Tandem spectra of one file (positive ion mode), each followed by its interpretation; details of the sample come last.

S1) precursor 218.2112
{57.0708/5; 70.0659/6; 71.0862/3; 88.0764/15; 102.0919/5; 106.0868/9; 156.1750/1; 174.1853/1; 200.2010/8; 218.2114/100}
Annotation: Tentatively 2-[2-hydroxyethyl(octyl)amino]ethanol, CCCCCCCCN(CCO)CCO (C12H27NO2, [M+H]+). Likely class: Organonitrogen compounds. Estimated probability 0.60. CE 27.5.
Ranked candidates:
2-[2-hydroxyethyl(octyl)amino]ethanol, CCCCCCCCN(CCO)CCO as [M+H]+ (0.60)
Dodecanoic acid, CCCCCCCCCCCC(=O)O as [M+NH4]+ (0.07)
something else (0.33)
Assigned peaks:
57.0708 = C4H9+
70.0659 = C4H8N+
71.0862 = C5H11+
88.0764 = C4H10NO+
102.0919 = C5H12NO+
106.0868 = C4H12NO2+
156.1750 = C10H22N+ loss of C2H6O2
174.1853 = C10H24NO+ loss of C2H4O
200.2010 = C12H26NO+ loss of H2O
218.2114 = precursor

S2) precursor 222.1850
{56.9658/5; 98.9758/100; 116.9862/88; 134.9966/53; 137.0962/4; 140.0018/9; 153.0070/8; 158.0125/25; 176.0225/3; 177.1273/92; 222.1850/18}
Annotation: Ion formula probably C14H24NO+. Much of the strong signal is not assigned to this ion. CE 27.5.

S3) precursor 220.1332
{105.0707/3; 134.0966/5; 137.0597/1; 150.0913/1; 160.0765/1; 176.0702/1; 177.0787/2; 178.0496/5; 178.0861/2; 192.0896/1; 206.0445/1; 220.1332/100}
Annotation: The ion is C13H18NO2+. Estimated probability 0.99. CE 27.5.
Assigned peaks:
105.0707 = C8H9+
134.0966 = C9H12N+ loss of C4H6O2
137.0597 = C8H9O2+ loss of C5H9N
150.0913 = C9H12NO+ loss of C4H6O
160.0765 = C10H10NO+ loss of C3H8O
176.0702 = C10H10NO2+ loss of C3H8
177.0787 = C10H11NO2+•
178.0861 = C10H12NO2+ loss of C3H6
220.1332 = precursor

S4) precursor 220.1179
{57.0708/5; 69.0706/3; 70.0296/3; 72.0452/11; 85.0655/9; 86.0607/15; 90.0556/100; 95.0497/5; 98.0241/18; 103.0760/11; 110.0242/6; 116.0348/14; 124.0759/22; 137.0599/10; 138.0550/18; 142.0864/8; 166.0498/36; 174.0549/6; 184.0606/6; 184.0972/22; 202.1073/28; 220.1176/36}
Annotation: [M+H]+ of C9H17NO5, probably pantothenic acid, CC(C)(CO)C(O)C(=O)NCCC(=O)O. Estimated probability 0.84. CE 27.5.
Ranked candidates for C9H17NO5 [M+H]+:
pantothenic acid, CC(C)(CO)C(O)C(=O)NCCC(=O)O (0.84)
something else (0.16)
Assigned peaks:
57.0708 = C4H9+
72.0452 = C3H6NO+
85.0655 = C5H9O+
86.0607 = C4H8NO+
90.0556 = C3H8NO2+
95.0497 = C6H7O+
98.0241 = C4H4NO2+
103.0760 = C5H11O2+
110.0242 = C5H4NO2+
116.0348 = C4H6NO3+
124.0759 = C7H10NO+ loss of C2H8O4
137.0599 = C8H9O2+ loss of CH9NO3
138.0550 = C7H8NO2+ loss of C2H10O3
142.0864 = C7H12NO2+ loss of C2H6O3
184.0972 = C9H14NO3+ loss of 2 H2O
202.1073 = C9H16NO4+ loss of H2O
220.1176 = precursor

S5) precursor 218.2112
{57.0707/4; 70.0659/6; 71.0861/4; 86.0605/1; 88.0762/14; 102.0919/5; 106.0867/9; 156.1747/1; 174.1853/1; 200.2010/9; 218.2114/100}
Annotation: Tentatively 2-[2-hydroxyethyl(octyl)amino]ethanol, CCCCCCCCN(CCO)CCO (C12H27NO2, [M+H]+). Estimated probability 0.60. CE 27.5.
Ranked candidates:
2-[2-hydroxyethyl(octyl)amino]ethanol, CCCCCCCCN(CCO)CCO as [M+H]+ (0.60)
Dodecanoic acid, CCCCCCCCCCCC(=O)O as [M+NH4]+ (0.07)
something else (0.33)
Assigned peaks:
57.0707 = C4H9+
70.0659 = C4H8N+
71.0861 = C5H11+
86.0605 = C4H8NO+
88.0762 = C4H10NO+
102.0919 = C5H12NO+
106.0867 = C4H12NO2+
156.1747 = C10H22N+ loss of C2H6O2
174.1853 = C10H24NO+ loss of C2H4O
200.2010 = C12H26NO+ loss of H2O
218.2114 = precursor

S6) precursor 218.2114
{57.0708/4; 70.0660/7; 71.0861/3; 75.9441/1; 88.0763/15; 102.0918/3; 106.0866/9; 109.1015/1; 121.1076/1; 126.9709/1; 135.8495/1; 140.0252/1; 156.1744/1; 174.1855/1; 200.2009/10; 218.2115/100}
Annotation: Tentatively 2-[2-hydroxyethyl(octyl)amino]ethanol, CCCCCCCCN(CCO)CCO (C12H27NO2, [M+H]+). Estimated probability 0.59. CE 27.5.
Ranked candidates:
2-[2-hydroxyethyl(octyl)amino]ethanol, CCCCCCCCN(CCO)CCO as [M+H]+ (0.59)
Dodecanoic acid, CCCCCCCCCCCC(=O)O as [M+NH4]+ (0.07)
something else (0.34)
Assigned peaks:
57.0708 = C4H9+
70.0660 = C4H8N+
71.0861 = C5H11+
88.0763 = C4H10NO+
102.0918 = C5H12NO+
106.0866 = C4H12NO2+
109.1015 = C8H13+
156.1744 = C10H22N+ loss of C2H6O2
174.1855 = C10H24NO+ loss of C2H4O
200.2009 = C12H26NO+ loss of H2O
218.2115 = precursor

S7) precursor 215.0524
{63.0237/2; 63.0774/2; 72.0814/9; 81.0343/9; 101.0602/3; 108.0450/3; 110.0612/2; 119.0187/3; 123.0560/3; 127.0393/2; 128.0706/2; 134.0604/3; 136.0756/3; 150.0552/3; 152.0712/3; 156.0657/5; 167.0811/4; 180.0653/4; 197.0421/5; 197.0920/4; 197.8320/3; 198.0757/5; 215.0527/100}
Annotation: Precursor loses H2O to 197.0421. Fragments with one fitting formula: 101.0602 C5H9O2+, 63.0237 C5H3+. Formula: undetermined. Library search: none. CE 27.5.

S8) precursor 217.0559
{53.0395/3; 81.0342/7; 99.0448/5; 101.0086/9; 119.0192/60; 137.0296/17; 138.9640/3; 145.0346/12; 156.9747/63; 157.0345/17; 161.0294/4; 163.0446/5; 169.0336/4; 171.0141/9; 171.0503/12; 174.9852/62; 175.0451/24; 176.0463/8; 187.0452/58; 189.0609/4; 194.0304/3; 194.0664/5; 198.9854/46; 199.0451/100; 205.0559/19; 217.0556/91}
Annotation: Precursor loses H2O to 199.0451, CH2O to 187.0452, C2H2O to 175.0451, C2H4O2 to 157.0345. Formula: undetermined. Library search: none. CE 27.5.

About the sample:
Study organism: Coptis chinensis
MS platform: Q Exactive
Dataset: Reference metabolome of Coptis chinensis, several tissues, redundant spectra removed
